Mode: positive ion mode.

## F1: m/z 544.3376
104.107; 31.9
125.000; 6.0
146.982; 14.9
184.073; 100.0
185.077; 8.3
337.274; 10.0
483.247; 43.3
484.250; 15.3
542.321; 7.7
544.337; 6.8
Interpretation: Probably LPC 20:4, C28H50NO7P, as [M+H]+. Estimated probability 0.72. Retention time: 203 s.
Annotated peaks: m/z 104.107 C5H14NO+; m/z 125.000 C2H6O4P+; m/z 184.073 C5H15NO4P+; m/z 337.274 C21H37O3+; m/z 544.337 C28H51NO7P+ (precursor)

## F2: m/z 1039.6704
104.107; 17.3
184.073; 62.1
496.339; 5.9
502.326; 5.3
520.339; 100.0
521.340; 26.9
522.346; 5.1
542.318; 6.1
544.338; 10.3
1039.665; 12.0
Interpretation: Best ion formula, uncertain: C52H101N2O14P2+. Some main peaks are unassigned, so the spectrum may be mixed. Retention time: 204 s.

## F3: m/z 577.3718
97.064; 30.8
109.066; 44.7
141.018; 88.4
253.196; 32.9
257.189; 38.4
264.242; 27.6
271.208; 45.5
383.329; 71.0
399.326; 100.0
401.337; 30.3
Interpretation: Best ion formula, uncertain: C33H53O8+. Retention time: 211 s.

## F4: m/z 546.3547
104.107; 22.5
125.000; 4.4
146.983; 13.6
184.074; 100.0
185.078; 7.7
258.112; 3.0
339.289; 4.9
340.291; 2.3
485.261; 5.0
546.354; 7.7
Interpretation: Probably LPC 20:3, C28H52NO7P, as [M+H]+. Estimated probability 0.72. Retention time: 219 s.
Annotated peaks: m/z 104.107 C5H14NO+; m/z 125.000 C2H6O4P+; m/z 184.074 C5H15NO4P+; m/z 339.289 C21H39O3+; m/z 546.354 C28H53NO7P+ (precursor)

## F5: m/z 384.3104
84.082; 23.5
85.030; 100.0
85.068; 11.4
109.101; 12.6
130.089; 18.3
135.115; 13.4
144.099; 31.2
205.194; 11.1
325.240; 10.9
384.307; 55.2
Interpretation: By mass alone: 109.101 C8H13+. Retention time: 219 s.

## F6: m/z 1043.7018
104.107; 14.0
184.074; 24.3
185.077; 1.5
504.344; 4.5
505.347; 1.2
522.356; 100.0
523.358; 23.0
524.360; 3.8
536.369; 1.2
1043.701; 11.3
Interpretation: The ion is C52H105N2O14P2+. Some main peaks are unassigned, so the spectrum may be mixed. Retention time: 227 s.

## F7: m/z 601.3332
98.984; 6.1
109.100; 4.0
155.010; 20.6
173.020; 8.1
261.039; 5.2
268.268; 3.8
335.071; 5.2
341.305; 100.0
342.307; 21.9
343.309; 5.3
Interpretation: Probably LPI 18:0, C27H53O12P, as [M+H]+. Estimated probability 0.75. Retention time: 229 s.
Annotated peaks: m/z 98.984 H4O4P+; m/z 155.010 C3H8O5P+; m/z 173.020 C3H10O6P+; m/z 261.039 C13H9O6+; m/z 341.305 C21H41O3+

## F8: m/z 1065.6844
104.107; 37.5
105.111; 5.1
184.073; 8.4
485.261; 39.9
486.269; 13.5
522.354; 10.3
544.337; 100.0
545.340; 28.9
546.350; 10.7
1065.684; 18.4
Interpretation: The ion is C52H104N2NaO14P2+. Some main peaks are unassigned, so the spectrum may be mixed. Retention time: 229 s.

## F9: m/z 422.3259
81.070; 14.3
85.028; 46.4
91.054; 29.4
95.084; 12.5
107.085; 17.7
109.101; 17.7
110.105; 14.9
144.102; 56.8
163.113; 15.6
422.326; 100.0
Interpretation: Best ion formula, uncertain: C25H44NO4+. Estimated probability 0.86. Retention time: 230 s.
Annotated peaks: m/z 81.070 C6H9+; m/z 85.028 C4H5O2+; m/z 91.054 C7H7+; m/z 107.085 C8H11+; m/z 109.101 C8H13+; m/z 144.102 C7H14NO2+; m/z 422.326 C25H44NO4+ (precursor)

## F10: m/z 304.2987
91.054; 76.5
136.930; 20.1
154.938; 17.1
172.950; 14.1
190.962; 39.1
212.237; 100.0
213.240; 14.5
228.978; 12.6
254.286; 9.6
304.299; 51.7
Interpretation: Tentatively Benzododecinium, CCCCCCCCCCCC[N+](C)(C)Cc1ccccc1 or a related isomer (C21H38N, [M]+). Class: Benzene and substituted derivatives. Estimated probability 0.58. Retention time: 240 s.
Chance of each structure for C21H38N [M]+: Benzododecinium, CCCCCCCCCCCC[N+](C)(C)Cc1ccccc1, p=0.58; something else, p=0.42
Annotated peaks: m/z 91.054 C7H7+; m/z 212.237 C14H30N+ (loss of C7H8); m/z 304.299 C21H38N+ (precursor)

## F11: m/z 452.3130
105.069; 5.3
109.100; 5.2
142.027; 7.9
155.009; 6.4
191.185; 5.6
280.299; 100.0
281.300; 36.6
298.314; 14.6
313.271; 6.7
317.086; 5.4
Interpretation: A weak lead: LPE O-17:1, C22H46NO6P, [M+H]+. A better scan would help confirm this. Estimated probability 0.57. Retention time: 240 s.
Annotated peaks: m/z 105.069 C8H9+; m/z 142.027 C2H9NO4P+; m/z 280.299 C19H38N+

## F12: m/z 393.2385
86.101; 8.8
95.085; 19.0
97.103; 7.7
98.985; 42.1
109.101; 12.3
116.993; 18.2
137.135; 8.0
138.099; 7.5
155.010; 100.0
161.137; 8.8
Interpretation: Ion C19H38O6P+, likely [M+H]+ of C19H37O6P; structure open. A better scan would help confirm this. Estimated probability 0.72. Retention time: 244 s.
Chance of each structure for C19H37O6P [M+H]+: CPA(16:0/0:0), CCCCCCCCCCCCCCCC(=O)OCC1COP(=O)(O)O1, p=0.28; something else, p=0.72
Annotated peaks: m/z 95.085 C7H11+; m/z 98.985 H4O4P+; m/z 109.101 C8H13+; m/z 155.010 C3H8O5P+

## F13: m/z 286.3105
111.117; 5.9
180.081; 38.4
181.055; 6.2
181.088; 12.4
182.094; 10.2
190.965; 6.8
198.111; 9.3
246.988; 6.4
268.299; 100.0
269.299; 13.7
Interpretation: A weak lead: SPB 18:0;O, C18H39NO, [M+H]+. Estimated probability 0.60. Retention time: 249 s.
Annotated peaks: m/z 111.117 C8H15+; m/z 268.299 C18H38N+ (loss of H2O)

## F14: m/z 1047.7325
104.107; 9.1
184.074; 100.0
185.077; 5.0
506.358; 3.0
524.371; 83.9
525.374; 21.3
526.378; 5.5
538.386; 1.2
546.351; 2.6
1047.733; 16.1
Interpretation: Best ion formula, uncertain: C52H109N2O14P2+. Retention time: 251 s.

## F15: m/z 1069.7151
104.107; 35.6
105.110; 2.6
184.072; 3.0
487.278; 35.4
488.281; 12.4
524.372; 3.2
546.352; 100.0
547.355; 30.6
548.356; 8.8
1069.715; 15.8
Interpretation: The ion is C52H108N2NaO14P2+. Some main peaks are unassigned, so the spectrum may be mixed. Retention time: 255 s.

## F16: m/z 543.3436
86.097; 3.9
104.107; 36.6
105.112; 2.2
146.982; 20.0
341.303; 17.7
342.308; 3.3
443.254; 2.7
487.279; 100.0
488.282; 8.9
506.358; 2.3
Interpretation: Best ion formula, uncertain: C27H53NaO7P+. This ion alone may not settle the call. Estimated probability 0.55. Retention time: 260 s.
Annotated peaks: m/z 146.982 C2H5NaO4P+; m/z 341.303 C21H41O3+; m/z 487.279 C23H45NaO7P+ (loss of C4H8)

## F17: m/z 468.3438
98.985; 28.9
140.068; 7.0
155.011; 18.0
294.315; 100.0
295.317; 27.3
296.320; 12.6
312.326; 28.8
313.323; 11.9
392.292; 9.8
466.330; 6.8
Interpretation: Probably LPE O-18:0, C23H50NO6P, as [M+H]+. Estimated probability 0.80. Retention time: 263 s.
Annotated peaks: m/z 98.985 H4O4P+; m/z 155.011 C3H8O5P+; m/z 294.315 C20H40N+; m/z 312.326 C20H42NO+; m/z 392.292 C20H43NO4P+ (loss of C3H8O2)

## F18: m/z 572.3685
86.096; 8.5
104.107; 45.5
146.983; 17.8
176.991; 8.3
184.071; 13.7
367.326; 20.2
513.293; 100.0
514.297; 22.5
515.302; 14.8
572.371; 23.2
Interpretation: A weak lead: LPC 20:1, C28H56NO7P, [M+Na]+. Estimated probability 0.59. Retention time: 266 s.
Annotated peaks: m/z 86.096 C5H12N+; m/z 104.107 C5H14NO+; m/z 146.983 C4H4O4P+; m/z 176.991 C3H7NaO5P+; m/z 513.293 C25H47NaO7P+ (loss of C3H9N); m/z 572.371 C28H56NNaO7P+ (precursor)

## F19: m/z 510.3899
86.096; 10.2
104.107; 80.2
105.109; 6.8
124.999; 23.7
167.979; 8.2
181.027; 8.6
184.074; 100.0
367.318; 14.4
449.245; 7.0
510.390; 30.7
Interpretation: Probably LPC O-18:0, C26H56NO6P, as [M+H]+. Estimated probability 0.73. Retention time: 270 s.
Annotated peaks: m/z 86.096 C5H12N+; m/z 104.107 C5H14NO+; m/z 184.074 C5H15NO4P+; m/z 510.390 C26H57NO6P+ (precursor)

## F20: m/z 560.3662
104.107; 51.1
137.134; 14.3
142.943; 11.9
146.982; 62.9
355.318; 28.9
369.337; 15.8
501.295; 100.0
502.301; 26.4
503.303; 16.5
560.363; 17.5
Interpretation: A weak lead: LPC 19:0, C27H56NO7P, [M+Na]+. Estimated probability 0.59. Retention time: 272 s.
Annotated peaks: m/z 104.107 C5H14NO+; m/z 146.982 C2H5NaO4P+; m/z 369.337 C23H45O3+; m/z 501.295 C24H47NaO7P+ (loss of C3H9N); m/z 560.363 C27H56NNaO7P+ (precursor)

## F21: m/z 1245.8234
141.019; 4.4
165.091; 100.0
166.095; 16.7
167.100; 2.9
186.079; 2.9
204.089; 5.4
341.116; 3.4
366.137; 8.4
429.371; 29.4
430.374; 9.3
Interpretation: Best ion formula, uncertain: C70H117O18+. This ion alone may not settle the call. Estimated probability 0.73. Retention time: 283 s.
Annotated peaks: m/z 141.019 C6H5O4+; m/z 165.091 C10H13O2+; m/z 429.371 C29H49O2+

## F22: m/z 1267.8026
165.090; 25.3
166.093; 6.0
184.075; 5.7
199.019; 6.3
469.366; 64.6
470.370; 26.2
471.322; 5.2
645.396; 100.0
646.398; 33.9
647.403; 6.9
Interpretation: The ion is C70H116NaO18+. Some main peaks are unassigned, so the spectrum may be mixed. Retention time: 283 s.

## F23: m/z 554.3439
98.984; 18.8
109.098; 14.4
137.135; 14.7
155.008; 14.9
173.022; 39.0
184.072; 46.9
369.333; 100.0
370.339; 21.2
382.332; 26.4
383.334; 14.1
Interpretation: The ion is C26H53NO9P+. Retention time: 285 s.

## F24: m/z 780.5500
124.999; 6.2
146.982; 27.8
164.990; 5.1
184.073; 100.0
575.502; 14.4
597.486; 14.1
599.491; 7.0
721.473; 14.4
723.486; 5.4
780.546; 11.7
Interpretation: Best ion formula, uncertain: C42H80NNaO8P+. Class: Glycerophospholipids. Estimated probability 0.62. Retention time: 286 s.
Annotated peaks: m/z 146.982 C2H5NaO4P+; m/z 780.546 C42H80NNaO8P+ (precursor)

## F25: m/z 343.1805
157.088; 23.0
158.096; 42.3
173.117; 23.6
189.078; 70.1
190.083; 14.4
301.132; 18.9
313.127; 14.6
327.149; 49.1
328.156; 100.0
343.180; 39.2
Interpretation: Best ion formula, uncertain: C23H23N2O+. Estimated probability 0.75. Retention time: 291 s.
Chance of each structure for C23H23N2O [M]+: tetramethylrosamine, CN(C)c1ccc2c(-c3ccccc3)c3ccc(=[N+](C)C)cc-3oc2c1, p=0.21; COc1ccc(-c2c[n+]3c4n2CCCCC4=C(c2ccccc2)C3)cc1, p=0.04; something else, p=0.75
Annotated peaks: m/z 157.088 C11H11N+•; m/z 158.096 C11H12N+; m/z 301.132 C20H17N2O+ (loss of C3H6); m/z 327.149 C22H19N2O+ (loss of CH4); m/z 328.156 C22H20N2O+•; m/z 343.180 C23H23N2O+ (precursor)

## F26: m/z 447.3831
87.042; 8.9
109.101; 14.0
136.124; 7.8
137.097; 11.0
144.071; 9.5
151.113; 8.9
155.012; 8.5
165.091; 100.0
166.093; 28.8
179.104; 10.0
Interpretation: Ion C29H51O3+, likely [M+H]+ of C29H50O3; structure open. Estimated probability 0.84. Retention time: 292 s.
Chance of each structure for C29H50O3 [M+H]+: Tocopherylquinone, CC1=C(C)C(=O)C(CCC(C)(O)CCCC(C)CCCC(C)CCCC(C)C)=C(C)C1=O, p=0.22; 13-hydroxy-alpha-tocopherol, Cc1c(C)c2c(c(C)c1O)CCC(C)(CCCC(C)CCCC(C)CCCC(C)CO)O2, p=0.11; Cc1c(C)c2c(c(C)c1O)CCC(C)(CCCC(C)CC(O)CC(C)CCCC(C)C)O2, p=0.06; Cc1c(C)c2c(c(C)c1O)CCC(C)(CCCCCCCCCCCCCCCCO)O2, p=0.04; Cc1c(C)c2c(c(C)c1O)CCC(C)(CCCC(C)CCCC(C)CCC(O)C(C)C)O2, p=0.03; something else, p=0.54
Annotated peaks: m/z 109.101 C8H13+; m/z 165.091 C10H13O2+

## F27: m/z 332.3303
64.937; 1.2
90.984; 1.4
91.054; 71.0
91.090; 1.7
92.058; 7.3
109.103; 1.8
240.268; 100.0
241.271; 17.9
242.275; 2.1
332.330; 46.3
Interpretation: Likely Benzyl-dimethyl-tetradecylammonium, CCCCCCCCCCCCCC[N+](C)(C)Cc1ccccc1 or a close isomer (C23H42N, [M]+). A better scan would help confirm this. Estimated probability 0.90. Retention time: 293 s.
Chance of each structure for C23H42N [M]+: Benzyl-dimethyl-tetradecylammonium, CCCCCCCCCCCCCC[N+](C)(C)Cc1ccccc1, p=0.90; something else, p=0.10
Annotated peaks: m/z 91.054 C7H7+; m/z 240.268 C16H34N+ (loss of C7H8); m/z 332.330 C23H42N+ (precursor)

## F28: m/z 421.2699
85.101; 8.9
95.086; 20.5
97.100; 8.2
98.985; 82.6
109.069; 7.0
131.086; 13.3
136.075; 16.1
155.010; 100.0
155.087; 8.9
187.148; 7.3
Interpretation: The ion is C21H42O6P+. A better scan would help confirm this. Estimated probability 0.92. Retention time: 295 s.
Annotated peaks: m/z 85.101 C6H13+; m/z 95.086 C7H11+; m/z 97.100 C7H13+; m/z 98.985 H4O4P+; m/z 131.086 C10H11+; m/z 155.010 C3H8O5P+; m/z 187.148 C14H19+

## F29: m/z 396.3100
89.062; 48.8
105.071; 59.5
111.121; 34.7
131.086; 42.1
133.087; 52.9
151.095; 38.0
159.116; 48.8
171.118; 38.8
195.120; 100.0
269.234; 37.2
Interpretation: Best ion formula, uncertain: C23H42NO4+. Retention time: 302 s.

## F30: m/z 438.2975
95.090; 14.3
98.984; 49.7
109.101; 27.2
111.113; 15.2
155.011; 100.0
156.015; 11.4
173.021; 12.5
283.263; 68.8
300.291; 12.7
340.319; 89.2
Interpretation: Ion C21H45NO6P+, likely [M+H]+ of C21H44NO6P; structure open. A better scan would help confirm this. Estimated probability 0.75. Retention time: 305 s.
Annotated peaks: m/z 98.984 H4O4P+; m/z 109.101 C8H13+; m/z 155.011 C3H8O5P+; m/z 173.021 C3H10O6P+; m/z 283.263 C18H35O2+; m/z 300.291 C18H38NO2+

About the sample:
Species: Mus musculus
Instrument: impact
This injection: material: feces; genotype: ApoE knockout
Title: ApoE-Knockout Mice Hypoxia Antibiotics
MassIVE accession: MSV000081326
